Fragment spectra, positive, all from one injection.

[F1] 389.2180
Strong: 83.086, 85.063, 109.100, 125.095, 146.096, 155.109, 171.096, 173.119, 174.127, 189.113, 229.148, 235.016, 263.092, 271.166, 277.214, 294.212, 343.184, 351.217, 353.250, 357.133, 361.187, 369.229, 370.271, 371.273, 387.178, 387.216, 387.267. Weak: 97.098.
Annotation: Losses from the precursor: C2H4 to 361.187. By mass alone: 146.096 C10H12N+, 109.100 C8H13+, 83.086 C6H11+. Formula: undetermined. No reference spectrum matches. Retention time: 253 s.

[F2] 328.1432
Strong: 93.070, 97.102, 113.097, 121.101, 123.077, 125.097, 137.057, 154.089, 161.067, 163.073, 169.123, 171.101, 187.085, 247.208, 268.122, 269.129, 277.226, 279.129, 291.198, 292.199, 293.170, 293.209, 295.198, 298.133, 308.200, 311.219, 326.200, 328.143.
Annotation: Losses from the precursor: CH2O to 298.133, C2H4O2 to 268.122. By mass alone: 169.123 C10H17O2+, 121.101 C9H13+, 93.070 C7H9+. Formula: undetermined. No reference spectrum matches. Retention time: 264 s.

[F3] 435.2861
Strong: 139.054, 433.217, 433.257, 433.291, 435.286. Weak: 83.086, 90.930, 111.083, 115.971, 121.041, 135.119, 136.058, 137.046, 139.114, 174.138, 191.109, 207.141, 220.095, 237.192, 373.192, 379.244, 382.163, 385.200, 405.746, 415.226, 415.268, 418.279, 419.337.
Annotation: Tentative composition C27H40NaO3+. This ion alone may not settle the call. Retention time: 283 s.

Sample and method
Sample origin: Homo sapiens
Instrument: maXis
Sample: material: feces
Project: Danone fermentation study
